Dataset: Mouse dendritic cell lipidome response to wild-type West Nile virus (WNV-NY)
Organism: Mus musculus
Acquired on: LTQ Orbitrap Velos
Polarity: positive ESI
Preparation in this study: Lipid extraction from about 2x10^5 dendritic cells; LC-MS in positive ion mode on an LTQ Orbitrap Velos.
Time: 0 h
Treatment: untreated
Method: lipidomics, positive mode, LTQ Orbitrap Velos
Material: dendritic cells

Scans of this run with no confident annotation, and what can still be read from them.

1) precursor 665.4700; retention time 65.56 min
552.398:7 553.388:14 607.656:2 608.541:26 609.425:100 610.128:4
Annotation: Best ion formula, uncertain: C42H64O4P+. The selected precursor is its M+2 isotope peak.

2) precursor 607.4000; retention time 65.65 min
95.087:1 109.102:1 272.212:2 273.215:1 279.118:2 280.121:3 281.123:1 335.181:1 336.184:2 337.187:1 439.208:10[C26H32O4P+] 495.272:100[C30H40O4P+] 551.334:76[C34H48O4P+ (C4H8 lost)] 607.392:17[precursor]
Annotation: Best ion formula, uncertain: C38H56O4P+. This scan alone may not settle the call.

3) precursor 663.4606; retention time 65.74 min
439.208:12[C26H32O4P+] 495.272:100[C30H40O4P+] 551.334:92[C34H48O4P+] 607.398:32[C38H56O4P+ (C4H8 lost)] 663.461:3[precursor]
Annotation: Likely Tris(2,4-di-tert-butylphenyl)phosphate, CC(C)(C)c1ccc(OP(=O)(Oc2ccc(C(C)(C)C)cc2C(C)(C)C)Oc2ccc(C(C)(C)C)cc2C(C)(C)C)c(C(C)(C)C)c1 (C42H63O4P, [M+H]+). Class: Organic phosphoric acids and derivatives.
Structure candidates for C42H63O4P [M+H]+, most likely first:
  Tris(2,4-di-tert-butylphenyl)phosphate, CC(C)(C)c1ccc(OP(=O)(Oc2ccc(C(C)(C)C)cc2C(C)(C)C)Oc2ccc(C(C)(C)C)cc2C(C)(C)C)c(C(C)(C)C)c1: 0.80
  tris(3,5-ditert-butylphenyl) phosphate, CC(C)(C)c1cc(OP(=O)(Oc2cc(C(C)(C)C)cc(C(C)(C)C)c2)Oc2cc(C(C)(C)C)cc(C(C)(C)C)c2)cc(C(C)(C)C)c1: 0.04
  none of these: 0.16

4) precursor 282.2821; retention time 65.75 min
95.087:12[C7H11+] 97.102:20[C7H13+] 100.077:10[C5H10NO+] 109.102:10[C8H13+] 111.118:14[C8H15+] 114.093:16[C6H12NO+] 121.102:9[C9H13+] 128.108:12[C7H14NO+] 135.118:14[C10H15+] 142.124:8[C8H16NO+] 149.134:12[C11H17+] 247.245:33[C18H31+ (H2O + NH3 lost)] 265.256:26[C18H33O+ (NH3 lost)] 282.282:100[precursor]
Annotation: Probably FA 18:1 amide, C18H35NO, as [M+H]+.

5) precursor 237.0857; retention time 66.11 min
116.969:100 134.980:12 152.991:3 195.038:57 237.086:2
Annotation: Reads as calcium adduct ion (CaC8H21O3S+). This scan alone may not settle the call.

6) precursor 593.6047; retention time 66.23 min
282.283:1 309.330:28[C20H41N2+] 310.314:100[C20H40NO+] 327.341:56[C20H43N2O+] 593.606:3[precursor]
Annotation: Best ion formula, uncertain: C38H77N2O2+. This scan alone may not settle the call.
Structure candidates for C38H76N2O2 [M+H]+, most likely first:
  CCCCCCCCCCCCCCCCCC(=O)NCCNC(=O)CCCCCCCCCCCCCCCCC: 0.30
  none of these: 0.70

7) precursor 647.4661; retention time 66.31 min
291.192:1 329.198:2 347.206:9 385.240:10 386.220:2 403.287:1 423.345:1 441.362:100[C33H45+] 442.339:15 479.341:2 535.406:3 591.479:33 592.493:7 629.617:2
Annotation: Best ion formula, uncertain: C42H64O3P+. This scan alone may not settle the call.
Structure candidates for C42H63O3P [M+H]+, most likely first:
  Irgafos 168, CC(C)(C)c1ccc(OP(Oc2ccc(C(C)(C)C)cc2C(C)(C)C)Oc2ccc(C(C)(C)C)cc2C(C)(C)C)c(C(C)(C)C)c1: 0.30
  tris(2,5-dibutylphenyl) phosphite, CCCCc1ccc(CCCC)c(OP(Oc2cc(CCCC)ccc2CCCC)Oc2cc(CCCC)ccc2CCCC)c1: 0.10
  tris(2,4-dibutylphenyl) phosphite, CCCCc1ccc(OP(Oc2ccc(CCCC)cc2CCCC)Oc2ccc(CCCC)cc2CCCC)c(CCCC)c1: 0.07
  none of these: 0.53

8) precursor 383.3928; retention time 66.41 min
95.087:18[C7H11+] 97.102:24[C7H13+] 103.077:38[C5H11O2+] 109.102:12[C8H13+] 117.092:17[C6H13O2+] 121.103:16[C9H13+] 125.097:16[C8H13O+] 135.118:16[C10H15+] 139.113:18[C9H15O+] 149.134:16[C11H17+] 153.129:13[C10H17O+] 163.150:11[C12H19+] 327.082:100 383.393:80[precursor]
Annotation: C25H51O2+; most likely C25H50O2 as [M+H]+. No structure assigned. Class: Fatty Acyls.
Structure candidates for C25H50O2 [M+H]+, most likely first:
  Methyl tetracosanoate, CCCCCCCCCCCCCCCCCCCCCCCC(=O)OC: 0.38
  none of these: 0.62

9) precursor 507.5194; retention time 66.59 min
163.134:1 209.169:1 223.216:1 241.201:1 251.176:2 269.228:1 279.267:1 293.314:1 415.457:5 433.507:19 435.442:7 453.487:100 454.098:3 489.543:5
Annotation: Best ion formula, uncertain: C34H67O2+. This scan alone may not settle the call.

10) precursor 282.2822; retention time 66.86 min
95.087:5[C7H11+] 97.102:8[C7H13+] 100.077:4[C5H10NO+] 109.102:4[C8H13+] 111.118:6[C8H15+] 114.093:6[C6H12NO+] 121.103:4[C9H13+] 128.108:5[C7H14NO+] 135.118:6[C10H15+] 142.124:4[C8H16NO+] 149.134:5[C11H17+] 247.245:18[C18H31+ (H2O + NH3 lost)] 265.256:16[C18H33O+ (NH3 lost)] 282.282:100[precursor]
Annotation: Probably FA 18:1 amide, C18H35NO, as [M+H]+.

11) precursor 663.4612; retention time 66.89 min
95.087:1 97.102:1 109.102:1 153.129:1 217.021:2 217.146:1 383.146:1 439.207:14[C26H32O4P+] 495.271:100[C30H40O4P+] 551.334:73[C34H48O4P+] 607.397:21[C38H56O4P+ (C4H8 lost)] 663.459:3[precursor]
Annotation: Likely Tris(2,4-di-tert-butylphenyl)phosphate, CC(C)(C)c1ccc(OP(=O)(Oc2ccc(C(C)(C)C)cc2C(C)(C)C)Oc2ccc(C(C)(C)C)cc2C(C)(C)C)c(C(C)(C)C)c1 (C42H63O4P, [M+H]+). Class: Organic phosphoric acids and derivatives.
Structure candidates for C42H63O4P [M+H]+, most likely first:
  Tris(2,4-di-tert-butylphenyl)phosphate, CC(C)(C)c1ccc(OP(=O)(Oc2ccc(C(C)(C)C)cc2C(C)(C)C)Oc2ccc(C(C)(C)C)cc2C(C)(C)C)c(C(C)(C)C)c1: 0.80
  tris(3,5-ditert-butylphenyl) phosphate, CC(C)(C)c1cc(OP(=O)(Oc2cc(C(C)(C)C)cc(C(C)(C)C)c2)Oc2cc(C(C)(C)C)cc(C(C)(C)C)c2)cc(C(C)(C)C)c1: 0.04
  none of these: 0.16

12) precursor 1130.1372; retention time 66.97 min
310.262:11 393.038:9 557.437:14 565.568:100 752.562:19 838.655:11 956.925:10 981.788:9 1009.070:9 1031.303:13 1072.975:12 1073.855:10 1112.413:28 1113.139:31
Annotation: Best ion formula, uncertain: C72H145N4O4+. This ion alone may not settle the call.

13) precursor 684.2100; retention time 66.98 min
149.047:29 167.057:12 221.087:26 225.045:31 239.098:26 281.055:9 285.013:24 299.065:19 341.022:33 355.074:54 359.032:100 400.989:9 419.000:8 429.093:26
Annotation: Likely siloxane background ion.

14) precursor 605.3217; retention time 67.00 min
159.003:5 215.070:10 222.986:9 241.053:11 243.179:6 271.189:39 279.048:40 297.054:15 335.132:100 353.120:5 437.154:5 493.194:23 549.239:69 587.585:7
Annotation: Composition C33H51O6P2+; not identified further. This scan alone may not settle the call.

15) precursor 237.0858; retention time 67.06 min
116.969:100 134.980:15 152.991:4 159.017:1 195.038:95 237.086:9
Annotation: Reads as calcium adduct ion (CaC8H21O3S+). This scan alone may not settle the call.

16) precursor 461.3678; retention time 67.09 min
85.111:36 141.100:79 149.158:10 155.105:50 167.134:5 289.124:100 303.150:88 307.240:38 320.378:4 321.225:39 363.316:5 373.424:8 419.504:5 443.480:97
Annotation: Composition C29H49O4+; not identified further. This scan alone may not settle the call. Much of the strong signal is not assigned to this ion.

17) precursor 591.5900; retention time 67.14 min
281.327:3 307.359:96 308.327:22 309.333:100[C20H41N2+] 310.306:22 324.678:1 325.334:33 327.319:33 335.376:4 519.486:2 573.613:25 574.498:1 591.584:7[precursor]
Annotation: Tentatively N-[2-[[(Z)-octadec-9-enoyl]amino]ethyl]octadecanamide, CCCCCCCCC=CCCCCCCCC(=O)NCCNC(=O)CCCCCCCCCCCCCCCCC or a related isomer (C38H74N2O2, [M+H]+). Class: Fatty Acyls. This scan alone may not settle the call.
Structure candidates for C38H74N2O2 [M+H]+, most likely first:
  N-[2-[[(Z)-octadec-9-enoyl]amino]ethyl]octadecanamide, CCCCCCCCC=CCCCCCCCC(=O)NCCNC(=O)CCCCCCCCCCCCCCCCC: 0.58
  none of these: 0.42

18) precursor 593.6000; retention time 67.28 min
281.298:7[C18H37N2+] 282.282:32[C18H36NO+] 299.309:23[C18H39N2O+] 309.329:28[C20H41N2+] 310.314:100[C20H40NO+] 311.317:5 312.320:3 326.328:3 327.340:55[C20H43N2O+] 328.344:2 337.361:5[C22H45N2+] 338.345:18[C22H44NO+] 355.372:11[C22H47N2O+] 593.604:6[precursor]
Annotation: Likely CCCCCCCCCCCCCCCCCC(=O)NCCNC(=O)CCCCCCCCCCCCCCCCC or a close isomer (C38H76N2O2, [M+H]+). Class: Fatty Acyls.
Structure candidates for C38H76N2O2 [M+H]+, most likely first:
  CCCCCCCCCCCCCCCCCC(=O)NCCNC(=O)CCCCCCCCCCCCCCCCC: 0.72
  none of these: 0.28

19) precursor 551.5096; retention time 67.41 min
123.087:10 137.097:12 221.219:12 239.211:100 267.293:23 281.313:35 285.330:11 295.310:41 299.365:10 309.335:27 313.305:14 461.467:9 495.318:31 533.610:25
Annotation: Composition C35H67O4+; not identified further. This scan alone may not settle the call.

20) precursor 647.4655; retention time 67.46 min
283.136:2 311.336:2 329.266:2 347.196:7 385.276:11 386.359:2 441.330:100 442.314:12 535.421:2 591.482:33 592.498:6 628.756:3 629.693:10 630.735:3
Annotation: [M+H]+ of C42H63O3P; best candidate, uncertain: Irgafos 168, CC(C)(C)c1ccc(OP(Oc2ccc(C(C)(C)C)cc2C(C)(C)C)Oc2ccc(C(C)(C)C)cc2C(C)(C)C)c(C(C)(C)C)c1. Class: Benzene and substituted derivatives. This scan alone may not settle the call.
Structure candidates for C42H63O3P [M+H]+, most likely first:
  Irgafos 168, CC(C)(C)c1ccc(OP(Oc2ccc(C(C)(C)C)cc2C(C)(C)C)Oc2ccc(C(C)(C)C)cc2C(C)(C)C)c(C(C)(C)C)c1: 0.53
  tris(3,5-ditert-butylphenyl) phosphite, CC(C)(C)c1cc(OP(Oc2cc(C(C)(C)C)cc(C(C)(C)C)c2)Oc2cc(C(C)(C)C)cc(C(C)(C)C)c2)cc(C(C)(C)C)c1: 0.03
  none of these: 0.44

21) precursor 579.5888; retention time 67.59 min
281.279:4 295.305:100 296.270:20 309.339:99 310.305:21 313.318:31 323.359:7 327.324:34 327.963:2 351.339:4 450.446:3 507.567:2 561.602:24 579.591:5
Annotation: Best ion formula, uncertain: C37H75N2O2+. This scan alone may not settle the call.

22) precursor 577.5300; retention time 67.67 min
95.087:18[C7H11+] 97.102:12[C7H13+] 109.102:13[C8H13+] 111.118:7[C8H15+] 121.103:7[C9H13+] 123.118:7[C9H15+] 135.118:6[C10H15+] 137.134:4[C10H17+] 239.240:9[C16H31O+] 247.245:5[C18H31+] 265.256:13[C18H33O+] 282.282:4 284.298:5 577.524:100[precursor]
Annotation: C37H69O4+; most likely C37H70O5 as [M+H-H2O]+. No structure assigned. Class: Glycerolipids.

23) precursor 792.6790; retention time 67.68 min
95.087:1 184.075:3 252.271:15[C17H34N+] 264.272:100[C18H34N+] 266.287:1 282.282:13[C18H36NO+] 612.615:1 614.629:2
Annotation: Probably HexCer 42:2;O2, C48H91NO8, as [M+H-H2O]+.

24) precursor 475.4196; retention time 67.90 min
95.086:100[C7H11+] 97.102:33[C7H13+] 109.102:82[C8H13+] 123.118:31[C9H15+] 135.119:39[C10H15+] 149.025:73 163.151:27[C12H19+]
Annotation: Best ion formula, uncertain: C31H55O3+. This scan alone may not settle the call.
Structure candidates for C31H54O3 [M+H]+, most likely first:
  CCC(CCC(C)C1CCC2C3CCC4CC(OC(=O)CO)CCC4(C)C3CCC12C)C(C)C: 0.07
  CC(=O)OCCC(CCC(C)C1CCC2C3CCC4CCCCC4(CO)C3CCC12C)C(C)C: 0.06
  CC(CCC(O)(CO)C(C)C)C1CCC2(C)C3CCC4C(C)(C)C(O)CCC45CC35CCC12C: 0.03
  none of these: 0.84

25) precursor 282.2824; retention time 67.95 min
95.087:8[C7H11+] 97.102:13[C7H13+] 100.077:6[C5H10NO+] 109.102:6[C8H13+] 111.118:9[C8H15+] 114.093:10[C6H12NO+] 121.102:6[C9H13+] 128.108:8[C7H14NO+] 135.118:9[C10H15+] 142.124:6[C8H16NO+] 149.134:8[C11H17+] 247.245:26[C18H31+ (H2O + NH3 lost)] 265.256:24[C18H33O+ (NH3 lost)] 282.282:100[precursor]
Annotation: Probably FA 18:1 amide, C18H35NO, as [M+H]+.

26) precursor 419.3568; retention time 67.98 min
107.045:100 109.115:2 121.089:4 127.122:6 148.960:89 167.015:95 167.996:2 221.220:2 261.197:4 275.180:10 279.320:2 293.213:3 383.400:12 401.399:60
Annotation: Composition C27H47O3+; not identified further. This scan alone may not settle the call. Much of the strong signal is not assigned to this ion.

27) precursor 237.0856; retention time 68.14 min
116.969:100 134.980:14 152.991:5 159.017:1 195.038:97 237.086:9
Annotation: Reads as calcium adduct ion (CaC8H21O3S+). This scan alone may not settle the call.

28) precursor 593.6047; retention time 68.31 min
309.330:29[C20H41N2+] 310.314:100[C20H40NO+] 327.341:57[C20H43N2O+] 593.606:3[precursor]
Annotation: Tentatively CCCCCCCCCCCCCCCCCC(=O)NCCNC(=O)CCCCCCCCCCCCCCCCC or a related isomer (C38H76N2O2, [M+H]+). Class: Fatty Acyls. This scan alone may not settle the call.
Structure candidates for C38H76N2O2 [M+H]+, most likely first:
  CCCCCCCCCCCCCCCCCC(=O)NCCNC(=O)CCCCCCCCCCCCCCCCC: 0.65
  none of these: 0.35

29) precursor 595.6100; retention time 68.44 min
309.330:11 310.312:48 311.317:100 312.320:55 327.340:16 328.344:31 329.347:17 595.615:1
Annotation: Best ion formula, uncertain: C38H77N2O2+. The selected precursor is its M+2 isotope peak.
